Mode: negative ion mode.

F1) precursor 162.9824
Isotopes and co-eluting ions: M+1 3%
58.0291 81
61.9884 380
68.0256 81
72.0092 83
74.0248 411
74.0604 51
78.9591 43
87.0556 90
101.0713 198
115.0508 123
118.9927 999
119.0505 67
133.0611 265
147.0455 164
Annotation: Precursor loses CO2 to 118.9927. Ion formula probably C3F5O2-. Some main peaks are unassigned, so the spectrum may be mixed. tR 4.9 min. CE 77.

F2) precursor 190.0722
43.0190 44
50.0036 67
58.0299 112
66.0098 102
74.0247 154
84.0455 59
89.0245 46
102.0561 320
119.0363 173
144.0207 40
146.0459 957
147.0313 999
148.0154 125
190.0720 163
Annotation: Fragments: 146.0459 C5H8NO4-, 102.0561 C4H8NO2-, 74.0247 C2H4NO2-. Ion formula C7H12NO5-; adduct and structure open. Likely class: Carboxylic acids and derivatives. The spectrum may be mixed. tR 4.9 min. CE 77.

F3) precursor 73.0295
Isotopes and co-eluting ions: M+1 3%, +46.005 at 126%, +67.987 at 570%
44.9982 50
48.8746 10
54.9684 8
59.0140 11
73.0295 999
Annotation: Precursor loses C2H4 to 44.9982. Main product ions: 59.0140 C2H3O2-, 44.9982 CHO2-. Ion formula C3H5O2-; adduct and structure open. tR 4.9 min. CE 77.

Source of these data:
Organism: Mus musculus
MS platform: Thermo orbitrap exploris 240
Time: 24 h
Genotype: MBC knockout
Treatment: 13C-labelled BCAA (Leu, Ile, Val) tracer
Material: differentiated brown adipocytes
Sample: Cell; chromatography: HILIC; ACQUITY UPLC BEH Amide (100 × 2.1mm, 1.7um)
Study: 13C BCAA tracing in differentiated brown adipocyte
